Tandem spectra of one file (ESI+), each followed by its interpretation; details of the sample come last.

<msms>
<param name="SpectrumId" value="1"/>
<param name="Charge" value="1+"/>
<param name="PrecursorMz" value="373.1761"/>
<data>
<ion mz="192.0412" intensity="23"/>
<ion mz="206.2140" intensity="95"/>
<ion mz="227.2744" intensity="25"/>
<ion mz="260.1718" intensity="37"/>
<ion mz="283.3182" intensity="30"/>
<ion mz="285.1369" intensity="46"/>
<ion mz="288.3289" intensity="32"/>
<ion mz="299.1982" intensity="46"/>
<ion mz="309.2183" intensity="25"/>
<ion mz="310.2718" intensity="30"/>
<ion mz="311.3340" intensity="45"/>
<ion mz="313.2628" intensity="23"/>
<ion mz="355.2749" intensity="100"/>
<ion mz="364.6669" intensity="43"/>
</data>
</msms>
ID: Best ion formula, uncertain: C20H25N2O5+. This scan alone may not settle the call. Much of the strong signal is not assigned to this ion. RT 4.2 min.

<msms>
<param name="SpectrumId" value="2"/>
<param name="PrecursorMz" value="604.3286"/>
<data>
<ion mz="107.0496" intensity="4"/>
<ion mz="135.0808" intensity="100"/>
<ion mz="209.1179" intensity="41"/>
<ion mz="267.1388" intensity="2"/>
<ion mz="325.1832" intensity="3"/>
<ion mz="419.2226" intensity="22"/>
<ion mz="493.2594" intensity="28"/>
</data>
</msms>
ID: [M+NH4]+ of C36H42O7, probably CC(C)(c1ccc(O)cc1)c1ccc(OCC(O)COc2ccc(C(C)(C)c3ccc(OCC(O)CO)cc3)cc2)cc1. Estimated probability 0.75. RT 4.1 min.
Chance of each structure for C36H42O7 [M+NH4]+: CC(C)(c1ccc(O)cc1)c1ccc(OCC(O)COc2ccc(C(C)(C)c3ccc(OCC(O)CO)cc3)cc2)cc1 0.75; CC(C)(c1ccc(OCC(O)CO)cc1)c1ccc(Oc2ccc(C(C)(C)c3ccc(OCC(O)CO)cc3)cc2)cc1 0.04; other 0.21
Fragment ions: 107.0496 C7H7O+; 135.0808 C9H11O+ from *C(C)(C)c1ccc(O)cc1; 209.1179 C12H17O3+ from *C(C)(C)c1ccc(OCC(O)CO)cc1; 419.2226 C27H31O4+; 493.2594 C30H37O6+

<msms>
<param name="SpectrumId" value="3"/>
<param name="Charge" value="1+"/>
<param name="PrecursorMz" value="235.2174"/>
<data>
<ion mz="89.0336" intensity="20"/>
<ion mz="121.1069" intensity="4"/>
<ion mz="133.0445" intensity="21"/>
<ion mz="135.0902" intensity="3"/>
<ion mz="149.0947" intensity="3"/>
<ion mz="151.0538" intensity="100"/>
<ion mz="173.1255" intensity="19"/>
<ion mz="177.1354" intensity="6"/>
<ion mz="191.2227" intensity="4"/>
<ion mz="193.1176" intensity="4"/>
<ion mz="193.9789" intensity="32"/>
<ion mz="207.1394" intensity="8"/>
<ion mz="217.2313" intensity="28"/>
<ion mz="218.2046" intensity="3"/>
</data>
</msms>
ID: Best ion formula, uncertain: C15H27N2+. This scan alone may not settle the call. Much of the strong signal is not assigned to this ion. RT 3.9 min.

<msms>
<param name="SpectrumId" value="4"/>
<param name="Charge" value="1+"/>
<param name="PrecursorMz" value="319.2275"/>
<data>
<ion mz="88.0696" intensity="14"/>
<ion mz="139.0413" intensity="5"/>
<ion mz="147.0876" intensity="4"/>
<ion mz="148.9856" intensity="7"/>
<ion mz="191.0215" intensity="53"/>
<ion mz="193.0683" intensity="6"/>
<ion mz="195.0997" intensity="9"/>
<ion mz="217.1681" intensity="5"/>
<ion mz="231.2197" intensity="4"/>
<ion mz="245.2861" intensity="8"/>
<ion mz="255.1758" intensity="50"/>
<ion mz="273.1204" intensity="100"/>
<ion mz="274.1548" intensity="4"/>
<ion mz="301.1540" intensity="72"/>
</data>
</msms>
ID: Best ion formula, uncertain: C20H31O3+. Much of the strong signal is not assigned to this ion. RT 4.5 min.

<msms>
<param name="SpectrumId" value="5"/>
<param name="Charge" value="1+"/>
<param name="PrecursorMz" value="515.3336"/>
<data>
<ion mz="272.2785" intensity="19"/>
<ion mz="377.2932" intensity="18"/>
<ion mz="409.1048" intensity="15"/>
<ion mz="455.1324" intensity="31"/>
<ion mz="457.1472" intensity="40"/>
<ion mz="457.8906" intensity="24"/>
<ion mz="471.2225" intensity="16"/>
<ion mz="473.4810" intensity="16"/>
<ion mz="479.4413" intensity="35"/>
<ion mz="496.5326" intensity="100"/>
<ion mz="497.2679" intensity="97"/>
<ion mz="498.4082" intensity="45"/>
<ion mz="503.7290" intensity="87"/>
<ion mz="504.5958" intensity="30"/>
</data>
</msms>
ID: Ion formula C26H47N2O8+; adduct and structure open. Another ion of the same compound would help confirm this. Much of the strong signal is not assigned to this ion. RT 4.8 min.

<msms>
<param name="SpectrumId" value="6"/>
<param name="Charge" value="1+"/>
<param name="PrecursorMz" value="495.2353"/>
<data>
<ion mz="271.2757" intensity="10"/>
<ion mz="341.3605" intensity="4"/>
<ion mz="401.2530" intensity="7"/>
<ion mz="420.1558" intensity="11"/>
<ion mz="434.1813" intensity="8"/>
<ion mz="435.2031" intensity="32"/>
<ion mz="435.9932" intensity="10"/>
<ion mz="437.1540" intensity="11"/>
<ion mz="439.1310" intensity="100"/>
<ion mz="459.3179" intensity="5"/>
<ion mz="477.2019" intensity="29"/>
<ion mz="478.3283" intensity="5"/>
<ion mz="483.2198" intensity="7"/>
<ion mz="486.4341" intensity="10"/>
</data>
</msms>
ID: Best ion formula, uncertain: C24H40KO8+. Another ion of the same compound would help confirm this. Much of the strong signal is not assigned to this ion. RT 4.9 min.

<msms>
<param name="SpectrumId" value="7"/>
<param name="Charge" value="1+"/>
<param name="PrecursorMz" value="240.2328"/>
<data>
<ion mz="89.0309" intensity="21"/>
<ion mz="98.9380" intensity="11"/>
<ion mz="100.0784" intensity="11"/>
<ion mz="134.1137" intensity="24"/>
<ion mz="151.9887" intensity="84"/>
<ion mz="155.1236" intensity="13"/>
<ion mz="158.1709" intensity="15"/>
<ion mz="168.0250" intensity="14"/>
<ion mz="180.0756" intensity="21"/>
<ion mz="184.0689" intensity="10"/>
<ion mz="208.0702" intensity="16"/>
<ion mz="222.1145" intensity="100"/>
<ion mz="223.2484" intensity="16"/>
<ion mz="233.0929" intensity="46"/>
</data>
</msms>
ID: Best ion formula, uncertain: C15H30NO+. This scan alone may not settle the call. Much of the strong signal is not assigned to this ion. RT 5.0 min.

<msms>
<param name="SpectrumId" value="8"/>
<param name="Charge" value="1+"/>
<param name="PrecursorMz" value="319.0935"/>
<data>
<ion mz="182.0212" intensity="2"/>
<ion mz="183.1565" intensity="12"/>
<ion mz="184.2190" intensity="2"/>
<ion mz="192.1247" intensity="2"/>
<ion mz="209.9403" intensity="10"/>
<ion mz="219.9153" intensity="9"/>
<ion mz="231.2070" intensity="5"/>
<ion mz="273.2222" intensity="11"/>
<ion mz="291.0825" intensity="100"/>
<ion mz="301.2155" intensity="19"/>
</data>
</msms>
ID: Best ion formula, uncertain: C16H19N2OS2+. This scan alone may not settle the call. Much of the strong signal is not assigned to this ion. RT 4.2 min.

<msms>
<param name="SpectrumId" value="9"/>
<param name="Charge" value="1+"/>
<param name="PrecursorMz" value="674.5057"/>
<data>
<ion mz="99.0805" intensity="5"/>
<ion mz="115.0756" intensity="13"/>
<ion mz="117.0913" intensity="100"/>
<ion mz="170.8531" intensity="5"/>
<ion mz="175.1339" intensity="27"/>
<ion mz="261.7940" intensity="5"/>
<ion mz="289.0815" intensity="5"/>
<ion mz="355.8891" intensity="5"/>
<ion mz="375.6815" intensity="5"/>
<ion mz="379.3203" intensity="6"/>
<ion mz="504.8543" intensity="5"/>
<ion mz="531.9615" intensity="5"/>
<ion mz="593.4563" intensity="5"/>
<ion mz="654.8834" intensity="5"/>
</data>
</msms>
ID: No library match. No confident formula. Small ions: 117.0913 C6H13O2+, 115.0756 C6H11O2+. RT 4.2 min.

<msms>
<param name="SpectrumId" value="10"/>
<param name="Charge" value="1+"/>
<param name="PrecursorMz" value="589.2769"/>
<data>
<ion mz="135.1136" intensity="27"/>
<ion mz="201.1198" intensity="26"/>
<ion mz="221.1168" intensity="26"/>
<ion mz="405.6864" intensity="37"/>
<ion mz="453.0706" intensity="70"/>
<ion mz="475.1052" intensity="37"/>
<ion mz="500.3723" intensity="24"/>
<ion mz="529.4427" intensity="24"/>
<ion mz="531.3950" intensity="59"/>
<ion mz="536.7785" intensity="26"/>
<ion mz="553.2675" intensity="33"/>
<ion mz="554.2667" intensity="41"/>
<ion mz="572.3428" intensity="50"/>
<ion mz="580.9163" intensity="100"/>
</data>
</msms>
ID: Ion formula C30H41N2O10+; adduct and structure open. Another ion of the same compound would help confirm this. Much of the strong signal is not assigned to this ion. RT 3.9 min.

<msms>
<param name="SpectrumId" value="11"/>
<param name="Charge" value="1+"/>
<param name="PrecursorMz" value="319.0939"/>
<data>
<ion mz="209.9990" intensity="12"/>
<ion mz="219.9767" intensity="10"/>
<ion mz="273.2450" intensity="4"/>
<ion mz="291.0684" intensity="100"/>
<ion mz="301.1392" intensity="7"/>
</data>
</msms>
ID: Best ion formula, uncertain: C16H19N2OS2+. This scan alone may not settle the call. Much of the strong signal is not assigned to this ion. RT 3.8 min.

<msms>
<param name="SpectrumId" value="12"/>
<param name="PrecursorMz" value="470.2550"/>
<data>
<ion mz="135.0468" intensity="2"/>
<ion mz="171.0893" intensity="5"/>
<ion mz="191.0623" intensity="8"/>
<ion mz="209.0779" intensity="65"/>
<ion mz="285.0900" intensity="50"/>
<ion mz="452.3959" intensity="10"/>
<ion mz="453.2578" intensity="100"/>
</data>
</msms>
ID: Best ion formula, uncertain: C27H36NO6+. This scan alone may not settle the call. Much of the strong signal is not assigned to this ion. RT 4.0 min.

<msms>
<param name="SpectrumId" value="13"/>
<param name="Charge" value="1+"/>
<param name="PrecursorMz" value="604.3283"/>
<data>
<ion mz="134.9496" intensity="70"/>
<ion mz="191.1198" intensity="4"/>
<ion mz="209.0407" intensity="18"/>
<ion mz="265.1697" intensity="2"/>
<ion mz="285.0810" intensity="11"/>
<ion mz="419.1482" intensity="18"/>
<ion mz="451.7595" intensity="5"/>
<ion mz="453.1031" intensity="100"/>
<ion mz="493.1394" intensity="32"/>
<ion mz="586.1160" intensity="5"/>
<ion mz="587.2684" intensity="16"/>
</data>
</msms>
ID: Ion formula C36H46NO7+; adduct and structure open. This scan alone may not settle the call. Much of the strong signal is not assigned to this ion. RT 5.2 min.

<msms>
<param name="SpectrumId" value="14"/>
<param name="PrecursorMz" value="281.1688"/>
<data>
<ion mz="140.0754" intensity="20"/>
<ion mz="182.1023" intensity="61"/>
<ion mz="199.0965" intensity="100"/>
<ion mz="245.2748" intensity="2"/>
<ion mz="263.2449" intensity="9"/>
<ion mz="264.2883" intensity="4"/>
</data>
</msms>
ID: Best ion formula, uncertain: C15H25N2OS+. This scan alone may not settle the call. Much of the strong signal is not assigned to this ion. RT 3.9 min.

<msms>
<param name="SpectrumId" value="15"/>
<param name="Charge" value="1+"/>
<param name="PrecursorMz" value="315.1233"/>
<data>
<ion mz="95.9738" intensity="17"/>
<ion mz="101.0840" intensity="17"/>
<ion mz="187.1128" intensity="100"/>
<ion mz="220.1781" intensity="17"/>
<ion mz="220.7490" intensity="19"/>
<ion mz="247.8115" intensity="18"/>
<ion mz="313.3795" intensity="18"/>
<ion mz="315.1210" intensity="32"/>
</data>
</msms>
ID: Best ion formula, uncertain: C18H19O5+. RT 4.1 min.

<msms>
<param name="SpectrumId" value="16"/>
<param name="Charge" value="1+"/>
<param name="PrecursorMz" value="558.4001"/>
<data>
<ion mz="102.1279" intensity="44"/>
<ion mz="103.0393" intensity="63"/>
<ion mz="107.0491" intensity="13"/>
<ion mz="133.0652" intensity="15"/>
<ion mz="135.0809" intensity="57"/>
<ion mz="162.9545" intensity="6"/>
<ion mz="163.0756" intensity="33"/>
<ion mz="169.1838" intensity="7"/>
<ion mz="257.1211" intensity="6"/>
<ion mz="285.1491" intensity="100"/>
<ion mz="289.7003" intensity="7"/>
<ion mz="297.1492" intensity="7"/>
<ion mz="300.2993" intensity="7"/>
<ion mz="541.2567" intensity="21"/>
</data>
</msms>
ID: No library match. Tentative formulas, best first: C30H56NO8+ 0.43. Small ions: 135.0809 C9H11O+, 107.0491 C7H7O+, 103.0393 C4H7O3+, 102.1279 C6H16N+. RT 4.9 min.

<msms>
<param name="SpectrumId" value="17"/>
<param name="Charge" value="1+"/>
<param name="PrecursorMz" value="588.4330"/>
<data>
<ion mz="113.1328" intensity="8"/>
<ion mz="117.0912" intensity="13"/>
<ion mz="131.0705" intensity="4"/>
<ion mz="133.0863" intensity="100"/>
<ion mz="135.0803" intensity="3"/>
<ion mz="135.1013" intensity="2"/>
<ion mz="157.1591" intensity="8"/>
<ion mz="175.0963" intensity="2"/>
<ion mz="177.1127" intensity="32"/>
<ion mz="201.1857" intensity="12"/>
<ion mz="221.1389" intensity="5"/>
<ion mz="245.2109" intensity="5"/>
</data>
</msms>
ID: Tentatively CCCCCCCCOCCOCCOCCOCCOCCOCCOCCOCCOCCOCCO (C28H58O11, [M+NH4]+). Estimated probability 0.60. RT 4.4 min.
Chance of each structure for C28H58O11 [M+NH4]+: CCCCCCCCOCCOCCOCCOCCOCCOCCOCCOCCOCCOCCO 0.60; CCCCC(CC)COCCOCCOCCOCCOCCOCCOCCOCCOCCOCCO 0.05; other 0.35
Fragment ions: 113.1328 C8H17+; 117.0912 C6H13O2+; 131.0705 C6H11O3+; 133.0863 C6H13O3+; 157.1591 C10H21O+; 177.1127 C8H17O4+; 201.1857 C12H25O2+; 221.1389 C10H21O5+; 245.2109 C14H29O3+

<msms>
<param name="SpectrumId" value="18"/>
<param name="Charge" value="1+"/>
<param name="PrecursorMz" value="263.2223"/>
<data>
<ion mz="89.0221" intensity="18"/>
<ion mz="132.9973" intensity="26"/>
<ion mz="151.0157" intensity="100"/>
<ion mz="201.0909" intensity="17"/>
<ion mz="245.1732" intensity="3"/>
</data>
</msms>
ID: Ion formula C14H31O4+; adduct and structure open. This scan alone may not settle the call. Much of the strong signal is not assigned to this ion. RT 5.1 min.

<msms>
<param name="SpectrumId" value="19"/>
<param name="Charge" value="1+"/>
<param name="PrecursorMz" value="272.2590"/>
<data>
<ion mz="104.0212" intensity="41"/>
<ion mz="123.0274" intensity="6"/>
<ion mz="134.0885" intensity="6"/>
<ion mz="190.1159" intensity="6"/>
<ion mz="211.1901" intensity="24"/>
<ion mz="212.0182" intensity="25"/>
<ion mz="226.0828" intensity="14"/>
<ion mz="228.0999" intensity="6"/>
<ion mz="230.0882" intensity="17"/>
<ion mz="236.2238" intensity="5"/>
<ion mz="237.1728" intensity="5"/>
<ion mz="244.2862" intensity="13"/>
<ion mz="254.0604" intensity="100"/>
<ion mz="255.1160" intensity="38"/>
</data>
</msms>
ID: Best ion formula, uncertain: C16H34NO2+. Much of the strong signal is not assigned to this ion. RT 4.6 min.

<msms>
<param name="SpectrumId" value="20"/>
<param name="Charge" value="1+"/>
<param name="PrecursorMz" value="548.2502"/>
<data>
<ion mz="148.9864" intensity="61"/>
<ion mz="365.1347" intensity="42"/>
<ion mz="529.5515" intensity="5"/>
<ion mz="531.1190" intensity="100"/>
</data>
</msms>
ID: Ion formula C28H38NO10+; adduct and structure open. This scan alone may not settle the call. Much of the strong signal is not assigned to this ion. RT 3.9 min.

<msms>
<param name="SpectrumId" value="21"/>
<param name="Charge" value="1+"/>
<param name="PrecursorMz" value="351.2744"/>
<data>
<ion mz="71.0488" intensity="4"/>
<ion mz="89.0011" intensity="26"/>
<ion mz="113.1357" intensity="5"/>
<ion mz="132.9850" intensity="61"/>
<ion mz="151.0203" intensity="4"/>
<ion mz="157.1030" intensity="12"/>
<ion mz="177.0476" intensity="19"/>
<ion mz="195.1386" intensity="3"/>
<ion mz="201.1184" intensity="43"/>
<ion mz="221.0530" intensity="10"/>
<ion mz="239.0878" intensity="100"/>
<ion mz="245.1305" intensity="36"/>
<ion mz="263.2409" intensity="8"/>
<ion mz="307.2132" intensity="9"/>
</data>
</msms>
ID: Ion formula C18H39O6+; adduct and structure open. This scan alone may not settle the call. Much of the strong signal is not assigned to this ion. RT 4.9 min.

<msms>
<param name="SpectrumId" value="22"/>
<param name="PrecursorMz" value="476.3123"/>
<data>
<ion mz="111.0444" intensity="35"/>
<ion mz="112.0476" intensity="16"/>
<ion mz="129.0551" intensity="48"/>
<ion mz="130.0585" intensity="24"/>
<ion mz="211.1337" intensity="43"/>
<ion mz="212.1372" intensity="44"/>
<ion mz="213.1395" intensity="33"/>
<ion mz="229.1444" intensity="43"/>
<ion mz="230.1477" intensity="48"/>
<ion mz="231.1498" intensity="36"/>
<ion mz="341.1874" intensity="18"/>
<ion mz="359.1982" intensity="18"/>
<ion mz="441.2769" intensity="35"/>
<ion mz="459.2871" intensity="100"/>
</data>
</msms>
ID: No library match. No confident formula. Losses from the precursor: NH3 to 459.2871. Small ions: 129.0551 C6H9O3+, 111.0444 C6H7O2+. RT 5.0 min.

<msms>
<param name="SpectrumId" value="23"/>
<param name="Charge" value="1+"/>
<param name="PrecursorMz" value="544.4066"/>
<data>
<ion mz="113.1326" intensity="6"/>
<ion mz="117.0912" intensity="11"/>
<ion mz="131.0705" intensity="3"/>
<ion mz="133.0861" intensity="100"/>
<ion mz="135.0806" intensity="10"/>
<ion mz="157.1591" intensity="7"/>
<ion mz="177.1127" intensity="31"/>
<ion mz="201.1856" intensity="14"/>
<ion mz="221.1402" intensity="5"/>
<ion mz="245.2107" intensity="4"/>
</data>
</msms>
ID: Tentatively CCCCCCCCOCCOCCOCCOCCOCCOCCOCCOCCOCCO (C26H54O10, [M+NH4]+). Estimated probability 0.55. RT 4.5 min.
Chance of each structure for C26H54O10 [M+NH4]+: CCCCCCCCOCCOCCOCCOCCOCCOCCOCCOCCOCCO 0.55; CCCCC(CC)COCCOCCOCCOCCOCCOCCOCCOCCOCCO 0.06; other 0.39
Fragment ions: 113.1326 C8H17+; 117.0912 C6H13O2+; 133.0861 C6H13O3+; 135.0806 C9H11O+; 157.1591 C10H21O+; 177.1127 C8H17O4+; 201.1856 C12H25O2+

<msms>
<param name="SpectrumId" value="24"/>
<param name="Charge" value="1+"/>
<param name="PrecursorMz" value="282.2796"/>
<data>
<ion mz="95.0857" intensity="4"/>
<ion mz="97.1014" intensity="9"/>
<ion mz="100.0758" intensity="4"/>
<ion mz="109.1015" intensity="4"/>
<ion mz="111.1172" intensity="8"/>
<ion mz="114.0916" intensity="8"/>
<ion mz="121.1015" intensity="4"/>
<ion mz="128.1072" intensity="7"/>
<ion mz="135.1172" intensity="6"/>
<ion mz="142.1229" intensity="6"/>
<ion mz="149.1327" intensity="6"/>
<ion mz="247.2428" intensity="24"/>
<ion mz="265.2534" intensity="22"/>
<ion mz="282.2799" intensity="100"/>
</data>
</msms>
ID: A weak lead: FA 18:1 amide, C18H35NO, [M+H]+. Estimated probability 0.61. RT 4.2 min.
Fragment ions: 95.0857 C7H11+; 97.1014 C7H13+; 100.0758 C5H10NO+; 109.1015 C8H13+; 111.1172 C8H15+; 114.0916 C6H12NO+; 121.1015 C9H13+; 128.1072 C7H14NO+; 135.1172 C10H15+; 142.1229 C8H16NO+; 149.1327 C11H17+; 247.2428 C18H31+; 265.2534 C18H33O+; 282.2799 precursor

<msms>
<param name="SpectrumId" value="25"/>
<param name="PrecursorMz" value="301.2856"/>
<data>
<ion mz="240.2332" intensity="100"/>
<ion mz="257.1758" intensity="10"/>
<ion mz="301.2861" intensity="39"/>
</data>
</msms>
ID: Ion C17H37N2O2+, likely [M+H]+ of C17H36N2O2; structure open. Estimated probability 0.81. RT 5.1 min.
Chance of each structure: lauramidopropyl dimethylamine oxide, CCCCCCCCCCCC(=O)NCCC[N+](C)(C)[O-] as [M+H]+ 0.47; N-[2-(2-hydroxyethylamino)ethyl]tridecanamide, CCCCCCCCCCCCC(=O)NCCNCCO as [M+H]+ 0.06; N-[3-(2-hydroxyethylamino)propyl]dodecanamide, CCCCCCCCCCCC(=O)NCCCNCCO as [M+H]+ 0.04; 3-(dodecanoylamino)propyl-hydroxy-dimethylazanium, CCCCCCCCCCCC(=O)NCCC[N+](C)(C)O as [M]+ 0.03; other 0.40
Fragment ions: 240.2332 C15H30NO+; 301.2861 precursor

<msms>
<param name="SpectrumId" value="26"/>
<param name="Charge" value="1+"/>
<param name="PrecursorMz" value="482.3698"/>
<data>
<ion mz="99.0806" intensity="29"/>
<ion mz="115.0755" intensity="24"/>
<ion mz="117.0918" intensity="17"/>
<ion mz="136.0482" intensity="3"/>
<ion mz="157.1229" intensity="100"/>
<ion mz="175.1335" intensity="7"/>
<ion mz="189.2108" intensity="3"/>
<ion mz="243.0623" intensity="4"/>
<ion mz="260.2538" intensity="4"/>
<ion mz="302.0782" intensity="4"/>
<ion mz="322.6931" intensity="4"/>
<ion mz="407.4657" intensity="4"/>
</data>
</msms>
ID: Ion C24H52NO8+, likely [M+NH4]+ of C24H48O8; structure open. Estimated probability 0.84. RT 4.6 min.
Chance of each structure for C24H48O8 [M+NH4]+: C=CCOCC(C)OCC(C)OCC(C)OCC(C)OCC(C)OCC(C)OCC(C)O (in silico) 0.18; C=CCOC(C)COC(C)COC(C)COC(C)COC(C)COC(C)COC(C)CO (in silico) 0.03; other 0.79
Fragment ions: 99.0806 C6H11O+; 115.0755 C6H11O2+; 117.0918 C6H13O2+; 157.1229 C9H17O2+; 175.1335 C9H19O3+

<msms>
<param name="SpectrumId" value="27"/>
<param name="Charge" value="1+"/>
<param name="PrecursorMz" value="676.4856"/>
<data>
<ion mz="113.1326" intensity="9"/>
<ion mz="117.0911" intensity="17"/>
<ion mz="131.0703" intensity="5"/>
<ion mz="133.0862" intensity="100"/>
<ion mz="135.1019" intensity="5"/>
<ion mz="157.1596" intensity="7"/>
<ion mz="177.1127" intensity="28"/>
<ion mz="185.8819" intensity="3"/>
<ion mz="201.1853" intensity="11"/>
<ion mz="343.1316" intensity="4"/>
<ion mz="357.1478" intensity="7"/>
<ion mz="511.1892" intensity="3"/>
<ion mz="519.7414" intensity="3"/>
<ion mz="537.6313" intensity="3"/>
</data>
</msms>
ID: Tentatively CCCCCCCCOCCOCCOCCOCCOCCOCCOCCOCCOCCOCCOCCOCCO (C32H66O13, [M+NH4]+). Likely class: Organooxygen compounds. Estimated probability 0.61. RT 4.3 min.
Chance of each structure for C32H66O13 [M+NH4]+: CCCCCCCCOCCOCCOCCOCCOCCOCCOCCOCCOCCOCCOCCOCCO 0.61; other 0.39
Fragment ions: 113.1326 C8H17+; 117.0911 C6H13O2+; 131.0703 C6H11O3+; 133.0862 C6H13O3+; 135.1019 C6H15O3+; 157.1596 C10H21O+; 177.1127 C8H17O4+; 201.1853 C12H25O2+

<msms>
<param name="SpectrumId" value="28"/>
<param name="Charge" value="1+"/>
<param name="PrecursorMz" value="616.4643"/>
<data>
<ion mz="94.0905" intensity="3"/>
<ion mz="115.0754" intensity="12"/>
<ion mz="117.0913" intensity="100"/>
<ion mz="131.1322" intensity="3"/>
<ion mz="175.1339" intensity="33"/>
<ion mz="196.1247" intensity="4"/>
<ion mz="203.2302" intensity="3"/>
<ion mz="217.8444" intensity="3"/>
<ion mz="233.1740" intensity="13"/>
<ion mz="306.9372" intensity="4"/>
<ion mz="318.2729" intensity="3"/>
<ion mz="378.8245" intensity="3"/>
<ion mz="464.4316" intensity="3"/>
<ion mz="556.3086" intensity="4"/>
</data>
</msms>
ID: Tentatively PPG (10), CC(O)COC(C)COC(C)COC(C)COC(C)COC(C)COC(C)COC(C)COC(C)COC(C)CO or a related isomer (C30H62O11, [M+NH4]+). This scan alone may not settle the call. Estimated probability 0.66. RT 3.8 min.
Chance of each structure for C30H62O11 [M+NH4]+: PPG (10), CC(O)COC(C)COC(C)COC(C)COC(C)COC(C)COC(C)COC(C)COC(C)COC(C)CO 0.25; other 0.75
Fragment ions: 115.0754 C6H11O2+; 117.0913 C6H13O2+; 175.1339 C9H19O3+

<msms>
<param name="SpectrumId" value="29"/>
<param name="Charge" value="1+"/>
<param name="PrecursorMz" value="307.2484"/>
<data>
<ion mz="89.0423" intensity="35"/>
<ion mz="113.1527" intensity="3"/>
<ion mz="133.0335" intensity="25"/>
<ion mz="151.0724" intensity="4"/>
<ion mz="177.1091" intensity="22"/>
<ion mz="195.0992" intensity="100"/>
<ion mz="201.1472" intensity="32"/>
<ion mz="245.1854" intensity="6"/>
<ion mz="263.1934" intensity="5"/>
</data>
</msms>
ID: Ion formula C16H35O5+; adduct and structure open. This scan alone may not settle the call. Much of the strong signal is not assigned to this ion. RT 4.9 min.

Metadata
Species: Homo sapiens
Mass spectrometer: LTQ Orbitrap Velos
Sample metadata: strain: HEK293T-ACE2; material: cells; treatment: SARS-CoV-2 infection (USA-WA1/2020)
Project: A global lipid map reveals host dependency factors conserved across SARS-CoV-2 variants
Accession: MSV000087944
